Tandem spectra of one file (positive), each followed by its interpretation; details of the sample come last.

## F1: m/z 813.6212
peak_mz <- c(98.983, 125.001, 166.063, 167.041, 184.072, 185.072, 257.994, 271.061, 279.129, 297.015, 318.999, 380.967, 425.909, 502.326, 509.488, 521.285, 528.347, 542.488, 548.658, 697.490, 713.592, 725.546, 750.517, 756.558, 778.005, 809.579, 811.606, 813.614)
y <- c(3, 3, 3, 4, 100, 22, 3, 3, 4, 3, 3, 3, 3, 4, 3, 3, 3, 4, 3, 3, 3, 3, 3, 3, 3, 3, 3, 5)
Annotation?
Tentatively the lipid PC 38:3 (C46H86NO8P, [M+H]+). The selected precursor is its M+1 isotope peak. RT = 753 s

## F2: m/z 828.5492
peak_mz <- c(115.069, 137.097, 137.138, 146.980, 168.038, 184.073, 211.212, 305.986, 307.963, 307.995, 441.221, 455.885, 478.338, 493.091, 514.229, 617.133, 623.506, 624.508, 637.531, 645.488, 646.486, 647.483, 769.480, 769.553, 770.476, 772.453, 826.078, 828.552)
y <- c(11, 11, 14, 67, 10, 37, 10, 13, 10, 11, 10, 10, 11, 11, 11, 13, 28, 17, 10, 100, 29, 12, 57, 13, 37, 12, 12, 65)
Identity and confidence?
Probably PC O-38:7;O, C46H80NO8P, as [M+Na]+. RT = 796 s

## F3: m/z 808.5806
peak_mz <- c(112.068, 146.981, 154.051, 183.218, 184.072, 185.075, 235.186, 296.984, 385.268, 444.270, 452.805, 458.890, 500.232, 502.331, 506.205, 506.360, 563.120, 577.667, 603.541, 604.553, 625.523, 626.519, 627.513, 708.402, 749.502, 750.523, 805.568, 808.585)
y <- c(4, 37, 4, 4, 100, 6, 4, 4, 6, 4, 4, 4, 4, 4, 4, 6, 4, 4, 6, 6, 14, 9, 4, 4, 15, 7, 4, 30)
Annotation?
C46H83NO8P+; most likely C46H82NO8P as [M+H]+. No structure assigned. Class: Glycerophospholipids. RT = 727 s

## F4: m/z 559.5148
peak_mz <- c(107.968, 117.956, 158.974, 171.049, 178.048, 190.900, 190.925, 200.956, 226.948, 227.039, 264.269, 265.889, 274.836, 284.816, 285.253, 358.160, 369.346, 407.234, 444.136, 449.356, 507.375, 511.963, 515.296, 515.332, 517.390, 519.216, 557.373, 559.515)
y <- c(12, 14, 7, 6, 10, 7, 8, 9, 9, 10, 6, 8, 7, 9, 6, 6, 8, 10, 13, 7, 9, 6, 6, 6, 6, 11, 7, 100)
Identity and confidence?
The ion is C34H68N2NaO2+. This ion alone may not settle the call. RT = 839 s

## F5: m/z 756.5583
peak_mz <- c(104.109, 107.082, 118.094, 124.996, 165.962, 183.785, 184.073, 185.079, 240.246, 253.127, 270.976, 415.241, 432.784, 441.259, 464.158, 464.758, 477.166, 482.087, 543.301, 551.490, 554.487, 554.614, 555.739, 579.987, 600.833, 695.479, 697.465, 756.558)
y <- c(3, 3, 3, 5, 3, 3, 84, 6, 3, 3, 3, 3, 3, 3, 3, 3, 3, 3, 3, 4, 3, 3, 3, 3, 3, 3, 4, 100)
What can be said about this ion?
Probably PC 34:3, C42H78NO8P, as [M+H]+. A better scan would help confirm this. RT = 745 s

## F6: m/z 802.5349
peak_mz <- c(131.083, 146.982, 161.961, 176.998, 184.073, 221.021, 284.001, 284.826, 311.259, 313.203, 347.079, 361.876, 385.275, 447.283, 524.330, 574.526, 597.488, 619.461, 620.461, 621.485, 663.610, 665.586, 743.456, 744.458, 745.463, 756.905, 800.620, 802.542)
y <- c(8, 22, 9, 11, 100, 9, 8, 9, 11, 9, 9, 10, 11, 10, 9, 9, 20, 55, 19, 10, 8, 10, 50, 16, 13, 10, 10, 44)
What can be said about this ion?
Probably PC 38:8, C46H76NO8P, as [M+H]+. RT = 780 s

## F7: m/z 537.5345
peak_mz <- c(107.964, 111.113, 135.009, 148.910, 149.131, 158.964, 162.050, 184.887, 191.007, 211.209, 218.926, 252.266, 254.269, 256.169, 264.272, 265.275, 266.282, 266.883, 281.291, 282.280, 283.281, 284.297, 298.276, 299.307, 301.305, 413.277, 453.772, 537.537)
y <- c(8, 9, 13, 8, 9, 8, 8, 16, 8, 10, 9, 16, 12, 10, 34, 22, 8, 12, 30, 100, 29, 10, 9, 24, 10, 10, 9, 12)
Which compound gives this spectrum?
C34H69N2O2+; most likely C34H68N2O2 as [M+H]+. No structure assigned. A better scan would help confirm this. RT = 841 s.
Chance of each structure for C34H68N2O2 [M+H]+: N-[2-(hexadecanoylamino)ethyl]hexadecanamide, CCCCCCCCCCCCCCCC(=O)NCCNC(=O)CCCCCCCCCCCCCCC: 25% | 2-hexyl-N-[2-(2-hexyldecanoylamino)ethyl]decanamide, CCCCCCCCC(CCCCCC)C(=O)NCCNC(=O)C(CCCCCC)CCCCCCCC: 3% | not listed: 72%

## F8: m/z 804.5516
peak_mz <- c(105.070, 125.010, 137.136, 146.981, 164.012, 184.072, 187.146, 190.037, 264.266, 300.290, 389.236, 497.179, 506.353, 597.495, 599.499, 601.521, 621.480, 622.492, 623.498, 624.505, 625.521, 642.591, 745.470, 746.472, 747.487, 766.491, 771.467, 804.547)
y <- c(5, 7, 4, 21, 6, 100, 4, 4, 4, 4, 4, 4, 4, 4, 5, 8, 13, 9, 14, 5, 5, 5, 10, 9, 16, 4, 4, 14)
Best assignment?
C46H79NO8P+; most likely C46H78NO8P as [M+H]+. No structure assigned. Class: Glycerophospholipids. A better scan would help confirm this. RT = 819 s

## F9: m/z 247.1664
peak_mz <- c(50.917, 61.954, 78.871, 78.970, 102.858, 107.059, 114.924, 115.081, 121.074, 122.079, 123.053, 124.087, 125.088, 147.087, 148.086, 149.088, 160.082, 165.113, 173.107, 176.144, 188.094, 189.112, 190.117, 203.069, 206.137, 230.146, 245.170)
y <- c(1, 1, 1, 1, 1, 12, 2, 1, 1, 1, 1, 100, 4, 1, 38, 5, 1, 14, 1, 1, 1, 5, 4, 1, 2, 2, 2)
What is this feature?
Tentative composition C12H19N6+. RT = 976 s

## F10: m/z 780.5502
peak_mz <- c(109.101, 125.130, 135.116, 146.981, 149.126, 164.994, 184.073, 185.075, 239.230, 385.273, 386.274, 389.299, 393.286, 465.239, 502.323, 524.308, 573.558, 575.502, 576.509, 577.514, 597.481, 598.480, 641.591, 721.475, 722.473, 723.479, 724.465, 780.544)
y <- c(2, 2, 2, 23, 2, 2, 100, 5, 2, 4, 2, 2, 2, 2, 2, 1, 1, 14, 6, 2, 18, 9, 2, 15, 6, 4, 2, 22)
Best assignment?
Tentative composition C42H80NNaO8P+. Class: Glycerophospholipids. RT = 820 s

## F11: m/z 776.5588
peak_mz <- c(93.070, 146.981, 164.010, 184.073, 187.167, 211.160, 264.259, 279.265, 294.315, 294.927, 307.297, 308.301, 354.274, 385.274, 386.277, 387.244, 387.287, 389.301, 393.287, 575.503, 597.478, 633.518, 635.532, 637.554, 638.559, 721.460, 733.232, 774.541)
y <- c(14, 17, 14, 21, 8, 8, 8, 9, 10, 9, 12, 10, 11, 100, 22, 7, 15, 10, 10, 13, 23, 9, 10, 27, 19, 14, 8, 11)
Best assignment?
Tentative composition C45H79NO7P+. Class: Glycerophospholipids. RT = 830 s

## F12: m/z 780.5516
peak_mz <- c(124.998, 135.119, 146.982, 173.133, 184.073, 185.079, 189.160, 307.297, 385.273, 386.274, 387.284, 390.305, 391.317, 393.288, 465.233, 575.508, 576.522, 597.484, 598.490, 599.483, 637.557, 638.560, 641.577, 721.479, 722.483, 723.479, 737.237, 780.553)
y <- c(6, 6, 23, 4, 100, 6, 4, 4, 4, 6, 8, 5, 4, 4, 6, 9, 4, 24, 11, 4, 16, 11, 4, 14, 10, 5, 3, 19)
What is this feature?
Main product ions: 721.479 C39H71NaO8P+, 465.233 C23H39NaO6P+, 387.284 C23H40NaO3+, 146.982 C2H5NaO4P+. Tentative composition C42H80NNaO8P+. Class: Glycerophospholipids. RT = 829 s

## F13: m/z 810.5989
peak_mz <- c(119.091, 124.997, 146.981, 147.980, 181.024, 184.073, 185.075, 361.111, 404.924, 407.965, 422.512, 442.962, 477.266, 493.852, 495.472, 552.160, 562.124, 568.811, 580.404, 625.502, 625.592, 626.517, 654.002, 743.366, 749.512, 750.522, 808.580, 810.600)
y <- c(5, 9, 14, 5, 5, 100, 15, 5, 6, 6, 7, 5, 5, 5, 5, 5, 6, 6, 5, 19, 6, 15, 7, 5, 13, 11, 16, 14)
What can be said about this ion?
Probably PC 38:4, C46H84NO8P, as [M+H]+. RT = 703 s

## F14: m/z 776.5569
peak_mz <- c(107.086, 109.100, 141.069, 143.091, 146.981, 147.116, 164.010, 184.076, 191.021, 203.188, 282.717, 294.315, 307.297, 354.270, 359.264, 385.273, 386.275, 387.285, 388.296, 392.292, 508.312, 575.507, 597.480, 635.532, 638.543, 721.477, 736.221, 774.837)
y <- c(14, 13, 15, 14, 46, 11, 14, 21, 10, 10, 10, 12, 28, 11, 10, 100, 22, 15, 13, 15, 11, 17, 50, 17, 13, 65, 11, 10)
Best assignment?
Assigned ions: 307.297 C21H39O+, 184.076 C12H10NO+. Tentative composition C45H79NO7P+. Class: Glycerophospholipids. RT = 820 s

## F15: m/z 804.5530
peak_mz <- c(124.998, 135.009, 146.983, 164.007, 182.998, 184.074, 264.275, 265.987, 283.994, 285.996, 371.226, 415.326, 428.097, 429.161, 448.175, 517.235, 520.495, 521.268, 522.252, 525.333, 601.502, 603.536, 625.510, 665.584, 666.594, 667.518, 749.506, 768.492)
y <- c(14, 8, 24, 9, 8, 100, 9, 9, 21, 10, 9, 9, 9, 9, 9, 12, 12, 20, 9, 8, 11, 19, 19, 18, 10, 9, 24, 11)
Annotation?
Fragment formulas: 749.506 C43H74O8P+, 665.584 C45H77O3+, 603.536 C39H71O4+, 521.268 C28H42O7P+, 283.994 C10H7NO7P+, 146.983 C4H4O4P+. C46H79NO8P+; most likely C46H78NO8P as [M+H]+. No structure assigned. Class: Glycerophospholipids. RT = 763 s

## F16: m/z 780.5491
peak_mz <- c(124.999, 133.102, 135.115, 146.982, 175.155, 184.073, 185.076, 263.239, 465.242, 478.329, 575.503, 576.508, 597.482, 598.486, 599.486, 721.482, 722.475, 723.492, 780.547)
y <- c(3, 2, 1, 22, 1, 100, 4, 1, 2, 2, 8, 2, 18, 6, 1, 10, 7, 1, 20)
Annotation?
Assigned ions: 722.475 C38H70NNaO8P+, 146.982 C2H5NaO4P+. Tentative composition C42H80NNaO8P+. Class: Glycerophospholipids. RT = 818 s

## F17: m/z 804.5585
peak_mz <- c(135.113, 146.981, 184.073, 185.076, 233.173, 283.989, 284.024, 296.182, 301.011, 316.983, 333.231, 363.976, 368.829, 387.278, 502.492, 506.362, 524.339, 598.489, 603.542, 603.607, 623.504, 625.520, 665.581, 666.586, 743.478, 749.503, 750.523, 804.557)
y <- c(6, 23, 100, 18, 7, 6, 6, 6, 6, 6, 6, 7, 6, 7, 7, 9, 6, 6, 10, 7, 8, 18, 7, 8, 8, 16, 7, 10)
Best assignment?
Probably PC 38:7, C46H78NO8P, as [M+H]+. A better scan would help confirm this. RT = 773 s

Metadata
Organism: Mus musculus
Mass spectrometer: maXis
Preparation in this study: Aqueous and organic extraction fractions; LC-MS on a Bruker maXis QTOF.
Run details: extract: aqueous
Study: Mouse dataset
